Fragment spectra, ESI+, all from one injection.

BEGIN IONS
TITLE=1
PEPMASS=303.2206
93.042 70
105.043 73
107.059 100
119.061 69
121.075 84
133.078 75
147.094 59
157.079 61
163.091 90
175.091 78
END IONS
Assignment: Formula: undetermined. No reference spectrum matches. Retention time: 0.1 min.

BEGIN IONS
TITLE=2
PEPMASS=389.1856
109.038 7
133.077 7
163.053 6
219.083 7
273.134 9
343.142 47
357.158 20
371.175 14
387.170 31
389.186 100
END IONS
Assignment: Mass differences fit H2O to 371.175, CH4O to 357.158, C2H6O to 343.142. Formula: undetermined. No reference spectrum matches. Retention time: 0.8 min.

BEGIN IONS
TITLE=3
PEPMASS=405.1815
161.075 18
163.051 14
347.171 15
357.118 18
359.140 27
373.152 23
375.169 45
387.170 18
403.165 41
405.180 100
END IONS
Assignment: Ion formula probably C24H25N2O4+. Retention time: 0.6 min.

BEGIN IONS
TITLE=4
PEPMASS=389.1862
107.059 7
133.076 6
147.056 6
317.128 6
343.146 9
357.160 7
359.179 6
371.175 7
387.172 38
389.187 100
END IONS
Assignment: Mass differences fit H2O to 371.175, CH4O to 357.160. Formula: undetermined. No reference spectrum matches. Retention time: 0.6 min.

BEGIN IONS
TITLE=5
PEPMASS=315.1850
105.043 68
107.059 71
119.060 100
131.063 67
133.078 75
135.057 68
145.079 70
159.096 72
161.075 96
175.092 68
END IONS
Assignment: Fragments with one fitting formula: 119.060 C7H7N2+. Formula: undetermined. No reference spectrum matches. Retention time: 0.6 min.

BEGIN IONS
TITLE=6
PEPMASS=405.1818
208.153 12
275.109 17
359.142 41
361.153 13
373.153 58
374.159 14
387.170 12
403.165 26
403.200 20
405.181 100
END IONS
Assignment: Ion C24H25N2O4+, likely [M+H]+ of C24H24N2O4; structure open. Retention time: 0.7 min.

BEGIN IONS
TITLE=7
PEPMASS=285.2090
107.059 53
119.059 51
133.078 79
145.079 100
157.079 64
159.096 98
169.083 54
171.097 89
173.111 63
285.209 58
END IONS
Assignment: Formula: undetermined. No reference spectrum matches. Retention time: 0.1 min.

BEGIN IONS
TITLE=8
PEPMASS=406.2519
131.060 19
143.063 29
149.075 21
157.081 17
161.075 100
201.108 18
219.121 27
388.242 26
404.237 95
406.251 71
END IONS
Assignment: Formula: undetermined. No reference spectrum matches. Retention time: 0.4 min.

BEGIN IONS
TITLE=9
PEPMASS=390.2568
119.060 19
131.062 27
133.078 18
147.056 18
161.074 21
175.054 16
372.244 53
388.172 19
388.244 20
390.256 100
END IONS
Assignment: Mass differences fit H2O to 372.244. Fragments with one fitting formula: 119.060 C7H7N2+. Formula: undetermined. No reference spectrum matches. Retention time: 0.5 min.

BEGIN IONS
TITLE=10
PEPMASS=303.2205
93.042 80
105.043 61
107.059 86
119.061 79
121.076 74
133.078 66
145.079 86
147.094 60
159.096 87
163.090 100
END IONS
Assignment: Formula: undetermined. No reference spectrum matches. Retention time: 0.1 min.

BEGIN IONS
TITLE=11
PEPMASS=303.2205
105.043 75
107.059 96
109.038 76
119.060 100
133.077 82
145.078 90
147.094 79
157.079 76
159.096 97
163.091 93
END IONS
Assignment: Formula: undetermined. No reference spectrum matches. Retention time: 0.7 min.

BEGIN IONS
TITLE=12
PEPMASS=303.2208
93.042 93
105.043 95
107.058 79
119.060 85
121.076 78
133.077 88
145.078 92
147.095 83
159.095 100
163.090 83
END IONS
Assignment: Formula: undetermined. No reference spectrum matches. Retention time: 0.7 min.

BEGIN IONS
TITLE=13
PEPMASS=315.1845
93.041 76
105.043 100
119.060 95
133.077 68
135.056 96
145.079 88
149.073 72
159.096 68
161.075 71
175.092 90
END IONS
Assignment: Fragments with one fitting formula: 119.060 C7H7N2+. Formula: undetermined. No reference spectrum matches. Retention time: 0.8 min.

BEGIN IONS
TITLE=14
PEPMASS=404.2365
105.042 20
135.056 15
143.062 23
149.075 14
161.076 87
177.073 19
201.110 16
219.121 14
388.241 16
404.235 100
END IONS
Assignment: Formula: undetermined. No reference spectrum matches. Retention time: 0.4 min.

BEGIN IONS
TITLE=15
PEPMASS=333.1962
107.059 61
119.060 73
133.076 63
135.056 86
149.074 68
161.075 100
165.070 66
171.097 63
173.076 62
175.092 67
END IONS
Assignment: Fragments with one fitting formula: 119.060 C7H7N2+. Formula: undetermined. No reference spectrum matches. Retention time: 0.6 min.

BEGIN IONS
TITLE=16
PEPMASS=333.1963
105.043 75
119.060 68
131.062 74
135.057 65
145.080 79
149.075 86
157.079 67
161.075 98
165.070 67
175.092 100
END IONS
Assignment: Fragments with one fitting formula: 119.060 C7H7N2+. Formula: undetermined. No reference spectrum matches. Retention time: 0.6 min.

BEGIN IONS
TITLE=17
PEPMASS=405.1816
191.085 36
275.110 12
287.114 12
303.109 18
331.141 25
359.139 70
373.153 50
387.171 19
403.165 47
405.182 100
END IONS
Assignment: Ion C24H25N2O4+, likely [M+H]+ of C24H24N2O4; structure open. Retention time: 0.7 min.

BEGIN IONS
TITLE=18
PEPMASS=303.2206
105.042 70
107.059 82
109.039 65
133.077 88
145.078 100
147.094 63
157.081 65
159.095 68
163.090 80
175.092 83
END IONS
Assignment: Formula: undetermined. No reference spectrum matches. Retention time: 0.6 min.

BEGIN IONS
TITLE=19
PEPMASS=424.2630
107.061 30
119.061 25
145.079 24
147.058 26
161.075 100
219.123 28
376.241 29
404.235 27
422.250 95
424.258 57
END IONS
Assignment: Fragments with one fitting formula: 107.061 C6H7N2+. Formula: undetermined. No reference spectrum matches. Retention time: 0.4 min.

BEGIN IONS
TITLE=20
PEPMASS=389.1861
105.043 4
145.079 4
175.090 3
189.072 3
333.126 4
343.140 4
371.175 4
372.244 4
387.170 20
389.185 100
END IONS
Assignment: Mass differences fit H2O to 371.175. Tentative formulas, best first: C16H29N4O5S+ 0.11. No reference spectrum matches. Retention time: 0.5 min.

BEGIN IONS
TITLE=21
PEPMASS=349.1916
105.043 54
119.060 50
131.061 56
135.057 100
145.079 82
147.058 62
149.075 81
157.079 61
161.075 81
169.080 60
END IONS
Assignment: Ion formula probably C22H25N2O2+. This ion alone may not settle the call. Much of the strong signal is not assigned to this ion. Retention time: 0.6 min.

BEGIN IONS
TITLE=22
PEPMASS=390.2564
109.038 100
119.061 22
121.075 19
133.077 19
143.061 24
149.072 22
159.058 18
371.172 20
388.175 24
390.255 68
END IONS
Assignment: Fragments with one fitting formula: 119.061 C7H7N2+. Formula: undetermined. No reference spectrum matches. Retention time: 0.6 min.

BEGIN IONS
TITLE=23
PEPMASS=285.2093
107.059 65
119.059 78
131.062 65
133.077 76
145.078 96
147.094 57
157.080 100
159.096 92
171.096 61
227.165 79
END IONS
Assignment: Formula: undetermined. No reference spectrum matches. Retention time: 0.1 min.

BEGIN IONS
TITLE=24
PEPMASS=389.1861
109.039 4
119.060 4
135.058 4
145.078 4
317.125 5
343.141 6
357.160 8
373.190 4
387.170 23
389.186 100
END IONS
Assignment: Ion formula probably C24H25N2O3+. May be an in-source fragment. Retention time: 0.5 min.

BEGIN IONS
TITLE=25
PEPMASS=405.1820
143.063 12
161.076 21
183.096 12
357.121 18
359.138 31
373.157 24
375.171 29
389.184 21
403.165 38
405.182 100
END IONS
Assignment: Ion formula probably C24H25N2O4+. Retention time: 0.6 min.

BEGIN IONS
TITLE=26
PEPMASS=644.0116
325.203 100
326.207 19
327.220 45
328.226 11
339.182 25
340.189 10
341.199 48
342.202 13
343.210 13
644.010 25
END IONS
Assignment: Reads as inorganic or metal-containing ion. This scan alone may not settle the call. (p = 0.77). Retention time: 0.1 min.

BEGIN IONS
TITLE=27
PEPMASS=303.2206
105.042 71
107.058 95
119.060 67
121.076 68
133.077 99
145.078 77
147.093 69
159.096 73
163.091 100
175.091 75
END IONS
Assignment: Formula: undetermined. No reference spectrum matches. Retention time: 0.1 min.

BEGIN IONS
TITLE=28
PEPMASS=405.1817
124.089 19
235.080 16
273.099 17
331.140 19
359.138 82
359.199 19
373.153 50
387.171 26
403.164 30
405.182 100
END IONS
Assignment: Ion C24H25N2O4+, likely [M+H]+ of C24H24N2O4; structure open. Retention time: 0.7 min.

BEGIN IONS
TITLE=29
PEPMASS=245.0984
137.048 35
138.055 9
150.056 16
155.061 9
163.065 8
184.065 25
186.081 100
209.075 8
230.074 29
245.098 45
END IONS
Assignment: Formula: undetermined. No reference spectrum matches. Retention time: 0.3 min.

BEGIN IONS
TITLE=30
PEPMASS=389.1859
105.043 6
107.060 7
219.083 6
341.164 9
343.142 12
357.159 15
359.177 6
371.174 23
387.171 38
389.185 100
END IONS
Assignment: Mass differences fit H2O to 371.174, CH4O to 357.159, C2H6O to 343.142. Fragments with one fitting formula: 107.060 C6H7N2+. Tentative formulas, best first: C16H29N4O5S+ 0.35. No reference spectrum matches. Retention time: 0.7 min.

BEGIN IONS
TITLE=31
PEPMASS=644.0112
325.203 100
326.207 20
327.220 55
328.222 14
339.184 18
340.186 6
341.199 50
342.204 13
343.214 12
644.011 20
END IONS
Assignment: Reads as inorganic or metal-containing ion. This scan alone may not settle the call. (p = 0.78). Retention time: 0.0 min.

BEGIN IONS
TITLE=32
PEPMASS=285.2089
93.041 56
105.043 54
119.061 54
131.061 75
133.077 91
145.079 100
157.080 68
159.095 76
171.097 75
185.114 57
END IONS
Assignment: Fragments with one fitting formula: 119.061 C7H7N2+. Formula: undetermined. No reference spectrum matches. Retention time: 0.1 min.

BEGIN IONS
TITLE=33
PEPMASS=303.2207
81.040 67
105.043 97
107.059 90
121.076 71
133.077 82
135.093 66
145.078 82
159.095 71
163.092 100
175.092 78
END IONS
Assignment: Formula: undetermined. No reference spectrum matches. Retention time: 0.7 min.

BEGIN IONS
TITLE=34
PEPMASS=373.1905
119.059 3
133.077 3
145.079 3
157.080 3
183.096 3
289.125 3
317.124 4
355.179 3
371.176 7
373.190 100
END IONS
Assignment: Mass differences fit H2O to 355.179. Formula: undetermined. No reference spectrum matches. Retention time: 0.7 min.

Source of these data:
Source: Sarcophyton glaucum
MS platform: maXis
Study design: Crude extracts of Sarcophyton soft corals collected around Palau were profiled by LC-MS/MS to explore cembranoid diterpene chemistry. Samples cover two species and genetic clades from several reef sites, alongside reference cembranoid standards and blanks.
Strain: S. glaucum clade D
Method: C18 reverse phase, ESI positive, maXis
Material: soft coral crude extract
Setting: Neco Channel
Extract: dichloromethane-methanol (1:1)
Latitude and longitude as deposited: 7.21 N, 134.38 E
Data set: Sarcophyton coral samples from Palau
MassIVE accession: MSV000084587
